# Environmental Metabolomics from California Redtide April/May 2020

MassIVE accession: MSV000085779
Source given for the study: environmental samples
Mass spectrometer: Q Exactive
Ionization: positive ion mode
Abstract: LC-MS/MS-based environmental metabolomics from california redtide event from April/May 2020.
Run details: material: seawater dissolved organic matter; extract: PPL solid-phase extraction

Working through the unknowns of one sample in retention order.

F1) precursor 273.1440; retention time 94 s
peaks = {84.0451: (6, "C4H6NO+"), 84.0813: (8, "C5H10N+"), 86.0969: (14, "C5H12N+"), 114.0553: (14, "C5H8NO2+"), 120.0811: (10, "C8H10N+"), 121.1012: 2, 129.1024: (9, "C6H13N2O+"), 174.0761: (100, "C7H12NO4+"), 231.1348: 2}
Result: Likely formula C12H20N2O5 ([M+H]+, ion C12H21N2O5+). Estimated probability 0.75.

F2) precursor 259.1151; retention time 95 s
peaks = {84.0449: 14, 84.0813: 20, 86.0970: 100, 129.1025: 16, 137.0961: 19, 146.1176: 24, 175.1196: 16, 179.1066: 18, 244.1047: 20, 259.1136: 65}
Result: Ranked ion formulas (unconfirmed): C8H15N6O4+, score 0.09. Small ions: 129.1025 C6H13N2O+, 84.0449 C4H6NO+.

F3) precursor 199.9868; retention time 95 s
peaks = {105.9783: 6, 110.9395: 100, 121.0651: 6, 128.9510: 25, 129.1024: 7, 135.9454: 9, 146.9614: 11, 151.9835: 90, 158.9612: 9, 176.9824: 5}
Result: Reads as inorganic or metal-containing ion. This scan alone may not settle the call. Estimated probability 0.75.

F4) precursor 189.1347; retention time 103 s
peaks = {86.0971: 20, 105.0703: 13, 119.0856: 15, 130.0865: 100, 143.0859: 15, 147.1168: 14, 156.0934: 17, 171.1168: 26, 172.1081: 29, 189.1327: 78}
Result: Ranked ion formulas (unconfirmed): C7H17N4O2+, score 0.76. Top candidate: [M+H]+ of C7H16N4O2. Under C7H17N4O2+: assigned ions: 172.1081 C7H14N3O2+, 130.0865 C6H12NO2+, 86.0971 C5H12N+. Mass differences fit NH3 to 172.1081.

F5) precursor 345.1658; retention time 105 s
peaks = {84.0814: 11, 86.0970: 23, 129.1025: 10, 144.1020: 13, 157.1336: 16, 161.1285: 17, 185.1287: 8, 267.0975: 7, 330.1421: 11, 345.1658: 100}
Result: Ranked ion formulas (unconfirmed): C15H25N2O7+, score 0.51. Top candidate: [M+H]+ of C15H24N2O7. Under C15H25N2O7+: assigned ions: 267.0975 C12H15N2O5+, 185.1287 C9H17N2O2+, 161.1285 C7H17N2O2+, 157.1336 C8H17N2O+, 144.1020 C7H14NO2+, 129.1025 C6H13N2O+, 86.0970 C5H12N+, 84.0814 C5H10N+.

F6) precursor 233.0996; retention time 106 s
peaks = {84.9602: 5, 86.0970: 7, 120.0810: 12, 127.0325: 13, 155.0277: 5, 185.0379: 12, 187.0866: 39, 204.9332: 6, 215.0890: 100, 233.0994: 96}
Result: Mass differences fit H2O to 215.0890. Small ions: 86.0970 C5H12N+.

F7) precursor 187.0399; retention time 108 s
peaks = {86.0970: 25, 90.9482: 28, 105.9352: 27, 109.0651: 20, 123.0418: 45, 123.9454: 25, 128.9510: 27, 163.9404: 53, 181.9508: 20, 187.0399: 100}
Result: Small ions: 109.0651 C7H9O+.

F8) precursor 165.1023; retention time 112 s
peaks = {94.0656: (24, "C6H8N+ from *c1ccccc1N"), 101.0602: 62, 105.0373: 3, 106.0656: 3, 118.0654: (24, "C8H8N+"), 130.0653: (22, "C9H8N+"), 133.0319: 21, 136.0758: (100, "C8H10NO+"), 148.0757: (54, "C9H10NO+"), 165.1025: (6, "C9H13N2O+ precursor")}
Result: Likely Kynuramine, NCCC(=O)c1ccccc1N (C9H12N2O, [M+H]+). Estimated probability 0.79.
Chance of each structure for C9H12N2O [M+H]+: 0.79 Kynuramine, NCCC(=O)c1ccccc1N; 0.21 other

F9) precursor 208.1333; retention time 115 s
peaks = {84.0814: (10, "C5H10N+"), 84.9603: 11, 86.0970: (12, "C5H12N+"), 103.0546: (11, "C8H7+"), 107.0495: (9, "C7H7O+"), 129.1024: 8, 131.0493: (25, "C9H7O+"), 149.0600: (6, "C9H9O2+"), 190.0859: 4, 208.1331: (100, "C12H18NO2+ precursor")}
Result: Ion formula probably C12H18NO2+. This spectrum alone may not be enough to confirm it. Estimated probability 0.84.

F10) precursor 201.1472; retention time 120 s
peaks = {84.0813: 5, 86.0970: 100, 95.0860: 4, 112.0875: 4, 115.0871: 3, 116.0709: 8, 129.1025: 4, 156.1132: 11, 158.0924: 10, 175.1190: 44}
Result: Small ions: 158.0924 C6H12N3O2+, 156.1132 C7H14N3O+.

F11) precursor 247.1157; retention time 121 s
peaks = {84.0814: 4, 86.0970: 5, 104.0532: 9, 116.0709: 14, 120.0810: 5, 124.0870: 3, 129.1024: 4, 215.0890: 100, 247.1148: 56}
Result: Mass differences fit CH4O to 215.0890. Small ions: 120.0810 C8H10N+, 116.0709 C5H10NO2+.

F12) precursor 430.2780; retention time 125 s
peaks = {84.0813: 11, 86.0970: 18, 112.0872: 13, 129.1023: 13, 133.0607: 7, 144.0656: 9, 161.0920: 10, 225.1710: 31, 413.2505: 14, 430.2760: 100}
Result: Small ions: 161.0920 C6H13N2O3+, 144.0656 C6H10NO3+, 129.1023 C6H13N2O+, 112.0872 C5H10N3+, 86.0970 C5H12N+, 84.0813 C5H10N+. Often a marker: 86.0970 (leucine or isoleucine immonium), 84.0813 (lysine or pipecolate immonium); isomers are possible.

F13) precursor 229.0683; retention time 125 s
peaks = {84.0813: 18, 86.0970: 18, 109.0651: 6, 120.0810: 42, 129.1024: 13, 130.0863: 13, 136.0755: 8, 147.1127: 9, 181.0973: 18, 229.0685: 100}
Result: Small ions: 136.0755 C8H10NO+. Often a marker: 136.0755 (tyrosine immonium); isomers are possible.

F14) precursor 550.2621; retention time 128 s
peaks = {84.0450: (52, "C4H6NO+"), 120.0811: (100, "C8H10N+"), 128.0821: (48, "C5H10N3O+"), 129.0660: (35, "C5H9N2O2+"), 130.0500: (47, "C5H8NO3+"), 147.0765: (84, "C5H11N2O3+"), 239.1136: 46, 240.0978: (41, "C10H14N3O4+"), 294.1448: (49, "C14H20N3O4+"), 532.2526: (40, "C24H34N7O7+")}
Result: Likely formula C24H35N7O8 ([M+H]+, ion C24H36N7O8+). Likely class: Polypeptides. Estimated probability 0.90.
Chance of each structure for C24H35N7O8 [M+H]+: 0.22 NC(=O)CCC(N)C(=O)NC(CCC(N)=O)C(=O)NC(CCC(N)=O)C(=O)NC(Cc1ccccc1)C(=O)O (in silico); 0.78 other

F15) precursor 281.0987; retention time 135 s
peaks = {84.0449: (4, "C4H6NO+"), 84.0813: (10, "C5H10N+"), 86.0969: (14, "C5H12N+"), 104.0532: (100, "C4H10NS+"), 129.1022: (8, "C6H13N2O+"), 133.0319: (7, "C5H9O2S+"), 140.0580: 4, 150.0583: (25, "C5H12NO2S+"), 233.0953: (8, "C9H17N2O3S+"), 281.1003: (17, "C10H21N2O3S2+ precursor")}
Result: Likely H-met-met-oh, CSCCC(N)C(=O)NC(CCSC)C(=O)O or a close isomer (C10H20N2O3S2, [M+H]+). Estimated probability 0.74.
Chance of each structure for C10H20N2O3S2 [M+H]+: 0.74 H-met-met-oh, CSCCC(N)C(=O)NC(CCSC)C(=O)O; 0.26 other

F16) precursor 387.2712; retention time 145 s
peaks = {84.0814: (16, "C5H10N+"), 86.0970: (15, "C5H12N+"), 112.0872: (11, "C5H10N3+"), 157.1085: (8, "C6H13N4O+"), 169.1334: (11, "C9H17N2O+"), 211.1558: (26, "C10H19N4O+"), 257.1608: (10, "C11H21N4O3+"), 274.1870: (20, "C11H24N5O3+"), 370.2450: (10, "C17H32N5O4+"), 387.2698: (100, "C17H35N6O4+ precursor")}
Result: [M+H]+ of C17H34N6O4; a weak lead is isoleucylvalylarginine, CCC(C)C(N)C(=O)NC(C(=O)NC(CCCN=C(N)N)C(=O)O)C(C)C or something close to it. Estimated probability 0.51.

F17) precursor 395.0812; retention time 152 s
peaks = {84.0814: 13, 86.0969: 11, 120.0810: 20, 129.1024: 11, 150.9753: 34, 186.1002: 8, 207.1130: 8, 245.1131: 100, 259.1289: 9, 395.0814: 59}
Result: Small ions: 129.1024 C6H13N2O+, 120.0810 C8H10N+, 86.0969 C5H12N+, 84.0814 C5H10N+. Often a marker: 120.0810 (phenylalanine immonium); isomers are possible.

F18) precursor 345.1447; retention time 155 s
peaks = {84.0450: (9, "C4H6NO+"), 84.0814: (14, "C5H10N+"), 86.0970: (28, "C5H12N+"), 120.0810: (7, "C8H10N+"), 129.1024: (14, "C6H13N2O+"), 136.0758: (100, "C8H10NO+"), 144.0656: (16, "C6H10NO3+"), 157.1336: 7, 161.0920: (17, "C6H13N2O3+"), 228.1341: 10}
Result: Likely Tyr-Tyr, NC(Cc1ccc(O)cc1)C(=O)NC(Cc1ccc(O)cc1)C(=O)O or a close isomer (C18H20N2O5, [M+H]+). Likely class: Carboxylic acids and derivatives. Estimated probability 0.87.
Chance of each structure for C18H20N2O5 [M+H]+: 0.87 Tyr-Tyr, NC(Cc1ccc(O)cc1)C(=O)NC(Cc1ccc(O)cc1)C(=O)O; 0.13 other

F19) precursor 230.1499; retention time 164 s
peaks = {84.0450: (2, "C4H6NO+"), 84.0813: (5, "C5H10N+"), 86.0969: (12, "C5H12N+"), 114.0665: (2, "C4H8N3O+"), 129.1023: (4, "C6H13N2O+"), 130.0862: (3, "C6H12NO2+"), 152.1434: 1, 198.1485: 3, 212.1770: 2, 230.1501: (100, "C10H20N3O3+ precursor")}
Result: Ion formula probably C10H20N3O3+. Estimated probability 0.78.

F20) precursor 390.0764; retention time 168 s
peaks = {84.0813: (14, "C5H10N+"), 86.0970: (20, "C5H12N+"), 120.0810: (16, "C8H10N+"), 129.1024: (16, "C6H13N2O+"), 177.0638: (10, "C7H10N2NaO2+"), 195.0742: (15, "C7H12N2NaO3+"), 261.0338: (45, "C7H14N2NaO3S2+"), 345.0547: (39, "C11H18N2NaO5S2+"), 372.0668: (10, "C12H19N3NaO5S2+"), 390.0765: (100, "C12H21N3NaO6S2+ precursor")}
Result: Likely formula C12H21N3O6S2 ([M+Na]+, ion C12H21N3NaO6S2+). This ion alone may not settle the call. Estimated probability 0.70.

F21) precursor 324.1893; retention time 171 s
peaks = {84.0449: (3, "C4H6NO+"), 84.0814: (5, "C5H10N+"), 86.0970: (7, "C5H12N+"), 87.0558: (2, "C3H7N2O+"), 120.0811: (14, "C8H10N+"), 129.1024: (5, "C6H13N2O+"), 131.0816: (15, "C5H11N2O2+"), 159.0766: (6, "C6H11N2O3+"), 166.0863: (11, "C9H12NO2+"), 324.1888: (100, "C14H27N3NaO4+ precursor")}
Result: Likely formula C14H27N3O4 ([M+Na]+, ion C14H27N3NaO4+). This ion alone may not settle the call. Estimated probability 0.89.

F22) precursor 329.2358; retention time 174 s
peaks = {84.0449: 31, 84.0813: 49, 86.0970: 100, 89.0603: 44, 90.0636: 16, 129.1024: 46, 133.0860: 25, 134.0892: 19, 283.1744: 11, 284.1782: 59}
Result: Ion formula probably C14H34NO7+. The selected precursor is its M+1 isotope peak. Estimated probability 0.83.

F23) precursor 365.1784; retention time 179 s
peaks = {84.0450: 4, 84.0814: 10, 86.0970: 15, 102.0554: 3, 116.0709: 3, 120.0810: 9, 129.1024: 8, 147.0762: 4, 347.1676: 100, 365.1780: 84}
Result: Mass differences fit H2O to 347.1676. Small ions: 129.1024 C6H13N2O+, 120.0810 C8H10N+, 86.0970 C5H12N+, 84.0814 C5H10N+.

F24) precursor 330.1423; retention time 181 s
peaks = {84.0450: (5, "C4H6NO+"), 84.0814: (12, "C5H10N+"), 86.0970: (24, "C5H12N+"), 101.0713: (3, "C4H9N2O+"), 116.0709: (15, "C5H10NO2+"), 129.1023: (10, "C6H13N2O+"), 183.0740: (3, "C6H12N2NaO3+"), 187.1440: (13, "C9H19N2O2+"), 239.0877: 6, 330.1419: (100, "C15H21N3NaO4+ precursor")}
Result: Likely formula C15H21N3O4 ([M+Na]+, ion C15H21N3NaO4+). This ion alone may not settle the call. Estimated probability 0.88.

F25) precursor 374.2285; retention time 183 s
peaks = {84.0813: (8, "C5H10N+"), 86.0970: (100, "C5H12N+"), 129.1024: (9, "C6H13N2O+"), 148.0604: (11, "C5H10NO4+"), 161.0921: (7, "C6H13N2O3+"), 162.0761: (8, "C6H12NO4+"), 185.1648: (15, "C10H21N2O+"), 199.1805: (47, "C11H23N2O+"), 227.1753: (17, "C12H23N2O2+"), 261.1444: (9, "C11H21N2O5+")}
Result: [M+H]+ of C17H31N3O6; a weak lead is Ile-Ile-Glu, CCC(C)C(N)C(=O)NC(C(=O)NC(CCC(=O)O)C(=O)O)C(C)CC or something close to it. Estimated probability 0.51.
Chance of each structure for C17H31N3O6 [M+H]+: 0.16 Ile-Ile-Glu, CCC(C)C(N)C(=O)NC(C(=O)NC(CCC(=O)O)C(=O)O)C(C)CC; 0.10 Leu-Leu-Glu, CC(C)CC(N)C(=O)NC(CC(C)C)C(=O)NC(CCC(=O)O)C(=O)O; 0.07 Ile-Leu-Glu, CCC(C)C(N)C(=O)NC(CC(C)C)C(=O)NC(CCC(=O)O)C(=O)O; 0.05 Leu-Ile-Glu, CCC(C)C(NC(=O)C(N)CC(C)C)C(=O)NC(CCC(=O)O)C(=O)O; 0.62 other

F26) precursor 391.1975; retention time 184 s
peaks = {84.0450: (9, "C4H6NO+"), 84.0814: (17, "C5H10N+"), 86.0970: (19, "C5H12N+"), 116.0708: (10, "C5H10NO2+"), 120.0810: (100, "C8H10N+"), 129.1024: (29, "C6H13N2O+"), 149.0234: (94, "C8H5O3+"), 165.1024: (32, "C9H13N2O+"), 259.1077: (11, "C14H15N2O3+"), 276.1343: (24, "C14H18N3O3+")}
Result: [M+H]+ of C19H26N4O5; a weak lead is Phe-Gln-Pro, NC(=O)CCC(NC(=O)C(N)Cc1ccccc1)C(=O)N1CCCC1C(=O)O or something close to it. Likely class: Carboxylic acids and derivatives. Estimated probability 0.65.
Chance of each structure for C19H26N4O5 [M+H]+: 0.65 Phe-Gln-Pro, NC(=O)CCC(NC(=O)C(N)Cc1ccccc1)C(=O)N1CCCC1C(=O)O; 0.35 other

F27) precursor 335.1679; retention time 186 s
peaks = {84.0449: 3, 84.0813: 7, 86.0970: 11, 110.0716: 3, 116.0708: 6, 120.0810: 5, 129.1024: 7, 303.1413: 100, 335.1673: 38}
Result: Mass differences fit CH4O to 303.1413. Small ions: 129.1024 C6H13N2O+, 120.0810 C8H10N+, 116.0708 C5H10NO2+, 86.0970 C5H12N+, 84.0813 C5H10N+.

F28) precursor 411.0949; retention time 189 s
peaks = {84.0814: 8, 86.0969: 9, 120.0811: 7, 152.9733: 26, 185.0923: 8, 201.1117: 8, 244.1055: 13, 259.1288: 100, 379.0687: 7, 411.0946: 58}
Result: Ranked ion formulas (unconfirmed): C17H20N2O8P+, score 0.67; C18H20ClN2O7+, score 0.08. Top candidate: [M+H]+ of C17H19N2O8P. Under C17H20N2O8P+: assigned ions: 379.0687 C16H16N2O7P+, 185.0923 C8H13N2O3+, 120.0811 C8H10N+, 86.0969 C5H12N+, 84.0814 C5H10N+.

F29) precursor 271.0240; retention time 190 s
peaks = {85.0402: (19, "C3H5N2O+"), 86.0970: (13, "C5H12N+"), 90.0555: (11, "C3H8NO2+"), 105.9784: (76, "C2H4NS2+"), 110.9395: 100, 113.0349: (16, "C4H5N2O2+"), 144.0656: (12, "C6H10NO3+"), 145.0608: (54, "C5H9N2O3+"), 153.9814: (14, "C3H8NS3+"), 253.9973: (11, "C7H12NO3S3+")}
Result: Likely formula C7H14N2O3S3 ([M+H]+, ion C7H15N2O3S3+). Estimated probability 0.92.
Chance of each structure for C7H14N2O3S3 [M+H]+: 0.08 COC(=O)CNC(=O)C(N)CSSSC (in silico); 0.04 CSSSCC(N)C(=O)NC(C)C(=O)O (in silico); 0.88 other

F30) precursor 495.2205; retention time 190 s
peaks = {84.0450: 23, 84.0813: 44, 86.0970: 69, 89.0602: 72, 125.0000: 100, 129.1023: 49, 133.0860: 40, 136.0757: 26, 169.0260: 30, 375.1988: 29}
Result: Ranked ion formulas (unconfirmed): C19H36N4O9P+, score 0.10. Small ions: 136.0757 C8H10NO+, 129.1023 C6H13N2O+, 89.0602 C4H9O2+, 86.0970 C5H12N+, 84.0813 C5H10N+, 84.0450 C4H6NO+. Often a marker: 136.0757 (tyrosine immonium), 89.0602 (polyethylene glycol unit), 86.0970 (leucine or isoleucine immonium); isomers are possible.

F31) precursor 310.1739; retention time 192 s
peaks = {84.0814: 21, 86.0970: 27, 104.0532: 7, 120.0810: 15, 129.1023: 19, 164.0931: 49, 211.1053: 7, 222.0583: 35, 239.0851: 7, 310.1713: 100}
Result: Small ions: 164.0931 C7H10N5+, 129.1023 C6H13N2O+, 86.0970 C5H12N+, 84.0814 C5H10N+. Often a marker: 86.0970 (leucine or isoleucine immonium), 84.0814 (lysine or pipecolate immonium); isomers are possible.

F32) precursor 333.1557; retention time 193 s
peaks = {83.0610: (44, "C4H7N2+"), 84.0814: (41, "C5H10N+"), 86.0970: (67, "C5H12N+"), 120.0810: (35, "C8H10N+"), 129.1024: (39, "C6H13N2O+"), 130.0653: (45, "C9H8N+"), 188.0706: (63, "C11H10NO2+"), 270.1238: (36, "C15H16N3O2+"), 315.1446: (100, "C16H19N4O3+"), 316.1294: (34, "C16H18N3O4+")}
Result: [M+H]+ of C16H20N4O4; a weak lead is Glutaminyl-tryptophan, NC(=O)CCC(N)C(=O)NC(Cc1c[nH]c2ccccc12)C(=O)O or something close to it. Estimated probability 0.63.
Chance of each structure for C16H20N4O4 [M+H]+: 0.63 Glutaminyl-tryptophan, NC(=O)CCC(N)C(=O)NC(Cc1c[nH]c2ccccc12)C(=O)O; 0.04 NC(=O)C(N)CCC(=O)NC(Cc1c[nH]c2ccccc12)C(=O)O; 0.33 other

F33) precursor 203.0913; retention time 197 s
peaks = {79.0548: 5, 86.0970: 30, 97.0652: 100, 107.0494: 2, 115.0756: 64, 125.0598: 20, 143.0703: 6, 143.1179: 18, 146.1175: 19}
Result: Small ions: 143.0703 C7H11O3+, 125.0598 C7H9O2+, 115.0756 C6H11O2+, 97.0652 C6H9O+, 79.0548 C6H7+.

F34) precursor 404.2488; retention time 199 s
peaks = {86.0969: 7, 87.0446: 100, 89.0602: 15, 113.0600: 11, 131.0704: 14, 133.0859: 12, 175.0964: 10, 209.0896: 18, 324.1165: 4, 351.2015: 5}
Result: Small ions: 131.0704 C6H11O3+, 113.0600 C6H9O2+, 89.0602 C4H9O2+, 87.0446 C4H7O2+, 86.0969 C5H12N+. Often a marker: 89.0602 (polyethylene glycol unit); isomers are possible.
